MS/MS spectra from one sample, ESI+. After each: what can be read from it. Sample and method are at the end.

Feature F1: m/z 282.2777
++++ (above 60% of base peak): m/z 282.2793 [C18H36NO+ (precursor)]
+++ (25-60%): m/z 247.2423 [C18H31+ (loss of H2O + NH3)]	265.2529 [C18H33O+ (loss of NH3)]
++ (5-25%): m/z 95.0854 [C7H11+ (loss of C11H25NO)]	97.1010 [C7H13+ (loss of C11H23NO)]	100.0755 [C5H10NO+ (loss of C13H26)]	109.1011 [C8H13+ (loss of C10H23NO)]	111.0804 [C7H11O+ (loss of C11H25N)]	111.1168 [C8H15+ (loss of C10H21NO)]	114.0914 [C6H12NO+ (loss of C12H24)]	121.1012 [C9H13+ (loss of C9H23NO)]	123.1169 [C9H15+ (loss of C9H21NO)]	125.0962 [C8H13O+ (loss of C10H23N)]	128.1071 [C7H14NO+ (loss of C11H22)]	135.1169 [C10H15+ (loss of C8H21NO)]	139.1119 [C9H15O+ (loss of C9H21N)]	142.1229 [C8H16NO+ (loss of C10H20)]	149.1327 [C11H17+ (loss of C7H19NO)]	156.1384 [C9H18NO+ (loss of C9H18)]	163.1483	177.1639
+ (below 5%): m/z 170.1540 [C10H20NO+ (loss of C8H16)]
Assignment: A weak lead: FA 18:1 amide, C18H35NO, [M+H]+. Elutes at 2263 s.

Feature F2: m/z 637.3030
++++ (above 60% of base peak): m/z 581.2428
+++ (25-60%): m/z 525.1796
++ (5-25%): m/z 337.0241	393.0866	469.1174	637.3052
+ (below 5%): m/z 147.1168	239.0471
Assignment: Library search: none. Tentative formulas, best first: C27H50NaO15+ (score 0.70, explains 100%). Top candidate: [M+Na]+ of C27H50O15. If C27H50NaO15+: fragments: 581.2428 C23H42NaO15+, 525.1796 C19H34NaO15+, 469.1174 C15H26NaO15+, 393.0866 C11H21O15+, 337.0241 C7H13O15+. Neutral losses: C4H8 to 581.2428. Elutes at 2282 s.

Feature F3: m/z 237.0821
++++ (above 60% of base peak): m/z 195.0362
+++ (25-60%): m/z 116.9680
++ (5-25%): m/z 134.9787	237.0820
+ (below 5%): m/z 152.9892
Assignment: Probably not a sample metabolite as such: calcium adduct ion, CaC8H21O3S+. Elutes at 2272 s.

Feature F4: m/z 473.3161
++++ (above 60% of base peak): m/z 361.1928 [C21H30O3P+ (loss of C8H16)]
+++ (25-60%): m/z 305.1303 [C17H22O3P+ (loss of C12H24)]
++ (5-25%): m/z 417.2558 [C25H38O3P+ (loss of C4H8)]
+ (below 5%): m/z 249.0678
Assignment: Ion C29H46O3P+, likely [M+H]+ of C29H45O3P; structure open. Likely class: Benzene and substituted derivatives. Elutes at 2215 s.
Structure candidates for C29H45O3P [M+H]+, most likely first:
  bis(2,4-ditert-butylphenyl) methyl phosphite, COP(Oc1ccc(C(C)(C)C)cc1C(C)(C)C)Oc1ccc(C(C)(C)C)cc1C(C)(C)C: 0.30
  CC(C)(C)c1ccc(OP(C)(=O)Oc2ccc(C(C)(C)C)cc2C(C)(C)C)c(C(C)(C)C)c1: 0.16
  something else: 0.54

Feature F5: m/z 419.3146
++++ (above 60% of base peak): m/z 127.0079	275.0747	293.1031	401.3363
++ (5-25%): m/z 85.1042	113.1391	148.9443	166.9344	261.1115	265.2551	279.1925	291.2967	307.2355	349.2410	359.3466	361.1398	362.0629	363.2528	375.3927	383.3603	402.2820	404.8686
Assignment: The ion is C26H43O4+. A better scan would help confirm this. Much of the strong signal is not assigned to this ion. Elutes at 2207 s.

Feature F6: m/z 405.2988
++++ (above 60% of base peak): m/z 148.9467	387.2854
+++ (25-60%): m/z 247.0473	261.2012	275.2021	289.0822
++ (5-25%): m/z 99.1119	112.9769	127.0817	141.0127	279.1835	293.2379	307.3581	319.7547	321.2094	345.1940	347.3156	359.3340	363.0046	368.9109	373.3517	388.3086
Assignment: Tentative composition C25H41O4+. Much of the strong signal is not assigned to this ion. Elutes at 2197 s.

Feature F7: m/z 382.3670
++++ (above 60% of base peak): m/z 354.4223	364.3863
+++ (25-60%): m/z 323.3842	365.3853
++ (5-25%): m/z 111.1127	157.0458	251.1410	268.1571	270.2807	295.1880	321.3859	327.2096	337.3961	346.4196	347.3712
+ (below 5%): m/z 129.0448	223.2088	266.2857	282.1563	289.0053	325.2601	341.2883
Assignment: Tentative composition C24H48NO2+. Much of the strong signal is not assigned to this ion. Elutes at 2208 s.

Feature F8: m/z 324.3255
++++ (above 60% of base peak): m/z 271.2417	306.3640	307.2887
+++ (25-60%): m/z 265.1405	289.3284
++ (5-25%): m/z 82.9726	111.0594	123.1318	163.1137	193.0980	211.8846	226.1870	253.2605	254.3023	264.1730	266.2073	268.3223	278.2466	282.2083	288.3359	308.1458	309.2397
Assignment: Tentative composition C21H42NO+. Elutes at 2189 s.

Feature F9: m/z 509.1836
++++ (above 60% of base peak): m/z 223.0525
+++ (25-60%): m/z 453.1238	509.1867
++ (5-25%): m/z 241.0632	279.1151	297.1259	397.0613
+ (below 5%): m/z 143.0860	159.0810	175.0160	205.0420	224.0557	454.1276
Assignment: Reads as metal adduct ion. Elutes at 2230 s.

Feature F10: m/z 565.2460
++++ (above 60% of base peak): m/z 223.0522 [C11H12O3P+]	453.1230 [C21H27O7P2+ (loss of C8H16)]	509.1857 [C25H35O7P2+ (loss of C4H8)]
+++ (25-60%): m/z 271.2061 [C19H27O+]	279.1147 [C15H20O3P+]
++ (5-25%): m/z 159.0807 [C11H11O+]	213.1641 [C16H21+]	215.1434 [C15H19O+]	241.0629 [C11H14O4P+]	243.1743 [C17H23O+]	297.1252 [C15H22O4P+]	335.1776 [C19H28O3P+]	377.0920 [C15H23O7P2+ (loss of C14H20)]	397.0607 [C17H19O7P2+ (loss of C12H24)]	565.2490 [C29H43O7P2+ (precursor)]
+ (below 5%): m/z 175.0157	193.0416	205.0420	231.0786
Assignment: Tentative composition C29H43O7P2+. Elutes at 2227 s.

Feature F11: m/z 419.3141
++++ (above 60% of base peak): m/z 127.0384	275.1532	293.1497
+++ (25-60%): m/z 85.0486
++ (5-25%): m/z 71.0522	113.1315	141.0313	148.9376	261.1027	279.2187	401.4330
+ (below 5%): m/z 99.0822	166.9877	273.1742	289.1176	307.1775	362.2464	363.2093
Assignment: Tentative composition C26H43O4+. Much of the strong signal is not assigned to this ion. Elutes at 2264 s.

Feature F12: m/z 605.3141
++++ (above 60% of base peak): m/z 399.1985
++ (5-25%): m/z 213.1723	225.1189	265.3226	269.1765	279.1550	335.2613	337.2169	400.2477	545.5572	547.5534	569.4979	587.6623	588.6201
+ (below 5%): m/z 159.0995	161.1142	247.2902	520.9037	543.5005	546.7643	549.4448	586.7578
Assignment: Tentative composition C33H51O6P2+. A better scan would help confirm this. Elutes at 2195 s.

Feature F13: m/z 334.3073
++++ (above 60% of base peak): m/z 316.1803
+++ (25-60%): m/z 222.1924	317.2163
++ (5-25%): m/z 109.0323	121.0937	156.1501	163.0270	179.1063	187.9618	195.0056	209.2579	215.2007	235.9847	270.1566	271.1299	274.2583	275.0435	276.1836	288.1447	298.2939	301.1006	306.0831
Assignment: Tentative composition C20H41NNaO+. Another ion of the same compound would help confirm this. Much of the strong signal is not assigned to this ion. Elutes at 2190 s.

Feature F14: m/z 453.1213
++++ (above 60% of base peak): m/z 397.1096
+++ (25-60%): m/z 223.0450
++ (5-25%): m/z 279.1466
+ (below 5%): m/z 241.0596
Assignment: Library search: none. Tentative formulas, best first: C16H22N4NaO10+ (score 0.10, explains 100%). Elutes at 2241 s.

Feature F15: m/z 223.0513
++++ (above 60% of base peak): m/z 223.0521 [C12H12ClO2+ (precursor)]
++ (5-25%): m/z 141.0701 [C11H9+ (loss of CH3ClO2)]	147.0208 [C6H8ClO2+ (loss of C6H4)]	159.0807 [C11H11O+ (loss of CHClO)]	205.0417 [C12H10ClO+ (loss of H2O)]
+ (below 5%): m/z 128.0622	129.0101 [C6H6ClO+ (loss of C6H6O)]	131.0494 [C9H7O+ (loss of C3H5ClO)]	131.0857 [C10H11+ (loss of C2HClO2)]	141.0104 [C7H6ClO+ (loss of C5H6O)]	142.0779 [C11H10+•]	143.0858 [C11H11+ (loss of CHClO2)]	157.0650 [C11H9O+ (loss of CH3ClO)]	169.0052 [C8H6ClO2+ (loss of C4H6)]	169.0762	177.0465 [C11H10Cl+ (loss of CH2O2)]	183.0208 [C9H8ClO2+ (loss of C3H4)]	187.0310 [C12H8Cl+ (loss of 2 H2O)]	195.0209 [C10H8ClO2+ (loss of C2H4)]	195.0572 [C11H12ClO+ (loss of CO)]
Assignment: Tentative composition C12H12ClO2+. This spectrum alone may not be enough to confirm it. Elutes at 2244 s.

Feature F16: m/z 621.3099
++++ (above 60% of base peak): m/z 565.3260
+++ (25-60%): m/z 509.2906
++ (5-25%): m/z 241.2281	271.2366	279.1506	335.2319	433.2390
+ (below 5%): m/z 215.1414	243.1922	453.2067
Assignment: The ion is C33H51O7P2+. A better scan would help confirm this. Elutes at 2219 s.

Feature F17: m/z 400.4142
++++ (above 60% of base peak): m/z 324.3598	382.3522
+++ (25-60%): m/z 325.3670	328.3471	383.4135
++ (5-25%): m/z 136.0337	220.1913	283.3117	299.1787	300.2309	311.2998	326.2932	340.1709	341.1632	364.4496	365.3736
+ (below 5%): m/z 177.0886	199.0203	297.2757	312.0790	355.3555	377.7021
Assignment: Tentative composition C25H54NO2+. Elutes at 2213 s.

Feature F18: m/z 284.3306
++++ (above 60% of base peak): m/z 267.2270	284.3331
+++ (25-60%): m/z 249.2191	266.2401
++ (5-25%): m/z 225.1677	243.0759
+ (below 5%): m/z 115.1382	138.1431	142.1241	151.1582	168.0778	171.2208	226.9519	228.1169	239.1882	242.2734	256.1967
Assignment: Tentative composition C19H42N+. Much of the strong signal is not assigned to this ion. Elutes at 2188 s.

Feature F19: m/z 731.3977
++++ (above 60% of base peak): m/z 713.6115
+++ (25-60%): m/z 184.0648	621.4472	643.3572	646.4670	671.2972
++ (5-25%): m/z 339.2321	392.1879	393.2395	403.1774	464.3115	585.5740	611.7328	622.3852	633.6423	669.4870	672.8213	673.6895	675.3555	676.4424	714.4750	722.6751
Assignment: Tentative composition C38H60NaO12+. A better scan would help confirm this. Much of the strong signal is not assigned to this ion. Elutes at 2258 s.

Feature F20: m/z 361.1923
++++ (above 60% of base peak): m/z 305.1302 [C17H22O3P+ (loss of C4H8)]	361.1929 [C21H30O3P+ (precursor)]
++ (5-25%): m/z 249.0679 [C13H14O3P+ (loss of C8H16)]
Assignment: Tentative composition C21H30O3P+. Likely class: Benzene and substituted derivatives. Elutes at 2222 s.
Structure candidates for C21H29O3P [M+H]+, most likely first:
  CC(C)(C)c1ccc(OP(C)(=O)Oc2ccc(C(C)(C)C)cc2)cc1: 0.19
  CC(C)(C)c1ccccc1OP(C)(=O)Oc1ccccc1C(C)(C)C (in silico): 0.03
  something else: 0.78

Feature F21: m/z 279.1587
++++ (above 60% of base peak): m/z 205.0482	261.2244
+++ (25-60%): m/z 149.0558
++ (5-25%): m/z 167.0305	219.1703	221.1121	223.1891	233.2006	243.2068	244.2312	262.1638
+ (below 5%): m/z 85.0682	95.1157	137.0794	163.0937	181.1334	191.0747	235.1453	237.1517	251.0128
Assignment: The ion is C16H23O4+. A better scan would help confirm this. Much of the strong signal is not assigned to this ion. Elutes at 2212 s.

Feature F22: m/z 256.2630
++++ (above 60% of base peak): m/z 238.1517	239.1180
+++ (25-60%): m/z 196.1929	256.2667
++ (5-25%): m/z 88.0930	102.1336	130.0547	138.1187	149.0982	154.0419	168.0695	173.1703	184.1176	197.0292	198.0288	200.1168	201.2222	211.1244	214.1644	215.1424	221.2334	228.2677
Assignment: Tentative composition C16H34NO+. A better scan would help confirm this. Much of the strong signal is not assigned to this ion. Elutes at 2186 s.

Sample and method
Source: Homo sapiens
Mass spectrometer: LTQ Orbitrap Velos
Treatment: MERS-CoV delta16 mutant infection
Material: Calu-3 2B4 cells
Method: lipidomics, positive mode
Time: 7 hours
Study: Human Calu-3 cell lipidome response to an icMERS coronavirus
